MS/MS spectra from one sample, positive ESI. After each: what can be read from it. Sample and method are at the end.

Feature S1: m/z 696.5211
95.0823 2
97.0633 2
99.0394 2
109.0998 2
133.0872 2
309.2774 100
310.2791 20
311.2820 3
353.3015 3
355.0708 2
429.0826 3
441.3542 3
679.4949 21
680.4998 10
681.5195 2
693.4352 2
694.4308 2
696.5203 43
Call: Tentatively CCCCCCCCC=CCCCCCCCC(=O)OCCOCCOCCOCCOCCOCCOCCOCCOCCO or a related isomer (C36H70O11, [M+NH4]+). Likely class: Fatty Acyls. Estimated probability 0.57. Eluted at 1885 s.
Peaks: 309.2774 = C20H37O2+ | 679.4949 = C36H71O11+ (NH3 lost) | 696.5203 = C36H74NO11+ precursor
Candidates for C36H70O11 [M+NH4]+, with the chance of each: CCCCCCCCC=CCCCCCCCC(=O)OCCOCCOCCOCCOCCOCCOCCOCCOCCO (57%) | none of these (43%)

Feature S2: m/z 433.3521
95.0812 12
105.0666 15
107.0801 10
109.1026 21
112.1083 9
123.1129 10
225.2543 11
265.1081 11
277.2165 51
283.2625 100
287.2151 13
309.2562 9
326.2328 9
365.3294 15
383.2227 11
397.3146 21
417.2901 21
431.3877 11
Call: Tentative composition C24H49O6+. Eluted at 1886 s.

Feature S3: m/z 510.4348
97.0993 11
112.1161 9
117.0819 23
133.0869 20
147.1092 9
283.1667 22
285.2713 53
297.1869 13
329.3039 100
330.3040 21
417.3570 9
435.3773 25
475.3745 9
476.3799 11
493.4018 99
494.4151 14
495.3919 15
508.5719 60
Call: Losses from the precursor: NH3 to 493.4018. Small ions: 97.0993 C7H13+. Eluted at 1888 s.

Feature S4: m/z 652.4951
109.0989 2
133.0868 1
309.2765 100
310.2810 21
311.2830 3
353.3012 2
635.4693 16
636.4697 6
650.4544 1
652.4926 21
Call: Tentatively CCCCCCCCC=CCCCCCCCC(=O)OCCOCCOCCOCCOCCOCCOCCOCCO or a related isomer (C34H66O10, [M+NH4]+). Estimated probability 0.61. Eluted at 1889 s.
Peaks: 309.2765 = C20H37O2+ | 635.4693 = C34H67O10+ (NH3 lost) | 652.4926 = C34H70NO10+ precursor
Candidates for C34H66O10 [M+NH4]+, with the chance of each: CCCCCCCCC=CCCCCCCCC(=O)OCCOCCOCCOCCOCCOCCOCCOCCO (61%) | none of these (39%)

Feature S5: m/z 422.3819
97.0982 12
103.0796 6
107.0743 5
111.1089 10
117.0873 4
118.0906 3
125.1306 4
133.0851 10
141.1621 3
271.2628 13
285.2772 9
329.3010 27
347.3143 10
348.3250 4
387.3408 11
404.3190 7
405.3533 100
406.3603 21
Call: Losses from the precursor: NH3 to 405.3533, H2O + NH3 to 387.3408. Eluted at 1901 s.

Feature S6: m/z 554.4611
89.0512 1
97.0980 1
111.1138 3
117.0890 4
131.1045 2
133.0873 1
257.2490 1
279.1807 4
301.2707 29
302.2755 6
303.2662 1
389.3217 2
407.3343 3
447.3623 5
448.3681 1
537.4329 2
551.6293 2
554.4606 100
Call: C29H64NO8+; most likely C29H60O8 as [M+NH4]+. No structure assigned. Estimated probability 0.75. Eluted at 1904 s.
Peaks: 117.0890 = C6H13O2+ | 131.1045 = C7H15O2+ | 257.2490 = C16H33O2+ | 279.1807 = C13H27O6+ | 301.2707 = C18H37O3+ | 407.3343 = C22H47O6+ | 537.4329 = C29H61O8+ (NH3 lost) | 554.4606 = C29H64NO8+ precursor

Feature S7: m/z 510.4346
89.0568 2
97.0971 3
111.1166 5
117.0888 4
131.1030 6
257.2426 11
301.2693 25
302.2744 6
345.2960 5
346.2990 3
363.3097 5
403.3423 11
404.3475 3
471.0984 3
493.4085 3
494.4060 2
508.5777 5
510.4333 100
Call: C27H60NO7+; most likely C27H56O7 as [M+NH4]+. No structure assigned. Eluted at 1917 s.

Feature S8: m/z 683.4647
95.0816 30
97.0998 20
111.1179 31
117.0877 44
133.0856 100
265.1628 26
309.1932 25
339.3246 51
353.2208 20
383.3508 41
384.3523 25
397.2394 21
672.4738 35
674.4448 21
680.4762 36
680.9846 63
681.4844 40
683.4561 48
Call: Small ions: 111.1179 C8H15+, 97.0998 C7H13+. Eluted at 1918 s.

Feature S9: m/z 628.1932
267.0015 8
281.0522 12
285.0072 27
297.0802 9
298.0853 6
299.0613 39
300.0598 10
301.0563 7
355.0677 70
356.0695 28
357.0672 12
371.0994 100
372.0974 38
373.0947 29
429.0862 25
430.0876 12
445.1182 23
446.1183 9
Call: Not annotated. Eluted at 1922 s.

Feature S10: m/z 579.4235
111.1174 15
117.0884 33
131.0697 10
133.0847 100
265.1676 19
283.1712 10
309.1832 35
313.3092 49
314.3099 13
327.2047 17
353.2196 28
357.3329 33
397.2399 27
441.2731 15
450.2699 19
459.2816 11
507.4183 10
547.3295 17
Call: Small ions: 111.1174 C8H15+. Eluted at 1923 s.

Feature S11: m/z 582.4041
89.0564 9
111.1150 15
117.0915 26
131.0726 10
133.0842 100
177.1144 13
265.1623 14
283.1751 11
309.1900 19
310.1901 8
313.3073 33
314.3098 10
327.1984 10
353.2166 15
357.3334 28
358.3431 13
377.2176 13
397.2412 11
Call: Small ions: 111.1150 C8H15+. Tentative formulas, best first: C32H56NO8+ (score 0.16, explains 92%). Eluted at 1925 s.

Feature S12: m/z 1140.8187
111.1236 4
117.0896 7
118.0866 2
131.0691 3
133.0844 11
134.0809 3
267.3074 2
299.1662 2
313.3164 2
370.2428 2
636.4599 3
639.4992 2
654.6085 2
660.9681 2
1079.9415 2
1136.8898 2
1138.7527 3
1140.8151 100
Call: Tentative composition C56H118NO21+. Estimated probability 0.58. Eluted at 1927 s.
Peaks: 117.0896 = C6H13O2+ | 131.0691 = C6H11O3+ | 133.0844 = C6H13O3+ | 370.2428 = C16H36NO8+ | 639.4992 = C34H71O10+ | 1140.8151 = C56H118NO21+ precursor

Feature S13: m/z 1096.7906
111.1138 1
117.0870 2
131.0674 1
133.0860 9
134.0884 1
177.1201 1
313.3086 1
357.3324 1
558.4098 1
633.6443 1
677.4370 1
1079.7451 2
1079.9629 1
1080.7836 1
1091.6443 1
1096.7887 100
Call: C54H114NO20+; most likely C54H110O20 as [M+NH4]+. No structure assigned. A better scan would help confirm this. Estimated probability 0.86. Eluted at 1929 s.
Peaks: 133.0860 = C6H13O3+ | 313.3086 = C20H41O2+ | 357.3324 = C22H45O3+ | 1096.7887 = C54H114NO20+ precursor
Candidates for C54H110O20 [M+NH4]+, with the chance of each: CCCCCCCCCCCCCCCCOCCOCCOCCOCCOCCOCCOCCOCCOCCOCCOCCOCCOCCOCCOCCOCCOCCOCCOCCO (39%) | none of these (61%)

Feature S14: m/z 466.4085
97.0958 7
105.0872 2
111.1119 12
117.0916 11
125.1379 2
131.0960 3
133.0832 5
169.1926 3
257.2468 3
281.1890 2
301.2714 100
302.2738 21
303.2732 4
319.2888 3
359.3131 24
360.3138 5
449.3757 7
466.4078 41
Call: C25H56NO6+; most likely C25H52O6 as [M+NH4]+. No structure assigned. Some main peaks are unassigned, so the spectrum may be mixed. Eluted at 1931 s.

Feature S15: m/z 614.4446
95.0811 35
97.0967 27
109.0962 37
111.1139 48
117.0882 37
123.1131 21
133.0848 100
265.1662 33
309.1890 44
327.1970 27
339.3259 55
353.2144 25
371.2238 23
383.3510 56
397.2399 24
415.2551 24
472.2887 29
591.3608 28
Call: Tentative composition C30H64NO11+. Some main peaks are unassigned, so the spectrum may be mixed. Eluted at 1932 s.

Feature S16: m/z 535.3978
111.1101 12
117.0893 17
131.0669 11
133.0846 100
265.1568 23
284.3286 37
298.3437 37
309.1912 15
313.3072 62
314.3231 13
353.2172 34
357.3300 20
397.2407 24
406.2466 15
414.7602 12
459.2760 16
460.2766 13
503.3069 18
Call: Tentative composition C32H55O6+. Some main peaks are unassigned, so the spectrum may be mixed. Eluted at 1935 s.

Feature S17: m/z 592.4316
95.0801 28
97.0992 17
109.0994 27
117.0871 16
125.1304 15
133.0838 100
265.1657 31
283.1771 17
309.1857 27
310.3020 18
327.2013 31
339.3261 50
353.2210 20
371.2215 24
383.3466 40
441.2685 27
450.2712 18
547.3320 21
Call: Small ions: 125.1304 C9H17+, 97.0992 C7H13+. Eluted at 1937 s.

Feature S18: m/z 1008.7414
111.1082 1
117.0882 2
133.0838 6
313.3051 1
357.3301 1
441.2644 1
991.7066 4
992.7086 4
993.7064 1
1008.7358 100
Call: Tentative composition C50H106NO18+. Estimated probability 0.90. Eluted at 1938 s.
Peaks: 133.0838 = C6H13O3+ | 313.3051 = C20H41O2+ | 991.7066 = C50H103O18+ (NH3 lost) | 992.7086 = C49H102NO18+ (CH4 lost) | 1008.7358 = C50H106NO18+ precursor

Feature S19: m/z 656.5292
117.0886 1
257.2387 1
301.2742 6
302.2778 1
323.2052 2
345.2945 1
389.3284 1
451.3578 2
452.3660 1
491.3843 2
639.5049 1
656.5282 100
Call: C34H74NO10+; most likely C34H70O10 as [M+NH4]+. No structure assigned. Likely class: Organooxygen compounds. Estimated probability 0.84. Eluted at 1940 s.
Peaks: 117.0886 = C6H13O2+ | 301.2742 = C18H37O3+ | 323.2052 = C15H31O7+ | 345.2945 = C20H41O4+ | 451.3578 = C24H51O7+ | 639.5049 = C34H71O10+ (NH3 lost) | 656.5282 = C34H74NO10+ precursor
Candidates for C34H70O10 [M+NH4]+, with the chance of each: CCCCCCCCCCCCOCCOCCOCCOCCOCCOC(C)COC(C)COC(C)COC(C)CO (7%) | CCCCCCCCCCCCOCCOCCOCCOCCOCCOCCOC(C)COC(C)COC(C)COC (in silico) (6%) | none of these (87%)

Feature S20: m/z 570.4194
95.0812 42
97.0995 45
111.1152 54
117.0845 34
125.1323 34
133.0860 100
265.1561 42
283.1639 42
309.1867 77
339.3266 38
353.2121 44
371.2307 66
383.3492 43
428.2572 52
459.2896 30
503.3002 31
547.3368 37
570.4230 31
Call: Small ions: 125.1323 C9H17+, 111.1152 C8H15+, 97.0995 C7H13+. Eluted at 1941 s.

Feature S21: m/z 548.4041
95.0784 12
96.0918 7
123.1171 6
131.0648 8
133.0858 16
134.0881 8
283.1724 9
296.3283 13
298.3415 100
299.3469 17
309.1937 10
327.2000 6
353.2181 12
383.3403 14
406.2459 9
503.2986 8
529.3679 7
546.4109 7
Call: Small ions: 123.1171 C9H15+. Eluted at 1944 s.

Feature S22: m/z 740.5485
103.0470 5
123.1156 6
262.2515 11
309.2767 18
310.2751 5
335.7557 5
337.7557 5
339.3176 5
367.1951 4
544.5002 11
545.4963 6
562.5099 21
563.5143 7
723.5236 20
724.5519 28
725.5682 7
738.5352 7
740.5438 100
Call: Losses from the precursor: NH3 to 723.5236. Eluted at 1948 s.

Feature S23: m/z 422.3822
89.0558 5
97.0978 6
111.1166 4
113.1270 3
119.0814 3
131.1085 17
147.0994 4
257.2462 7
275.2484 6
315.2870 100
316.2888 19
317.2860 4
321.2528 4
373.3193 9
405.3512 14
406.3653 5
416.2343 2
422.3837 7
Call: C23H52NO5+; most likely C23H48O5 as [M+NH4]+. No structure assigned. Some main peaks are unassigned, so the spectrum may be mixed. Eluted at 1950 s.

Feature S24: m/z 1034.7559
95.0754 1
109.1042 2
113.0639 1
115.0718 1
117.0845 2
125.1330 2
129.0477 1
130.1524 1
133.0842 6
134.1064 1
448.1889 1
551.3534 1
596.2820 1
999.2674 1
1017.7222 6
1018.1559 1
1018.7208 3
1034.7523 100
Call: Losses from the precursor: NH3 to 1017.7222. Small ions: 125.1330 C9H17+. Eluted at 1951 s.

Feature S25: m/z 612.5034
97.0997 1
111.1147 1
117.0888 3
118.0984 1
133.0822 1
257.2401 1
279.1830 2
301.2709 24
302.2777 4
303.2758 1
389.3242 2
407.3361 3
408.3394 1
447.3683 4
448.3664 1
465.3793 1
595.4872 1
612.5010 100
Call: Tentative composition C32H70NO9+. Estimated probability 0.69. Eluted at 1952 s.
Peaks: 97.0997 = C7H13+ | 111.1147 = C8H15+ | 117.0888 = C6H13O2+ | 301.2709 = C18H37O3+ | 407.3361 = C22H47O6+ | 612.5010 = C32H70NO9+ precursor

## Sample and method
Sample origin: Bacteria (unidentified marine isolate)
MS platform: micrOTOF-Q II
Preparation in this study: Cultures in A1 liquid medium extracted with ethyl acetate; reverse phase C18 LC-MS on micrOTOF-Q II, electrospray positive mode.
Material: bacterial culture extract
Method: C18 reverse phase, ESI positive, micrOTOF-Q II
Medium: A1 liquid medium
Extract: ethyl acetate
Insecticidal activity class: C
Study: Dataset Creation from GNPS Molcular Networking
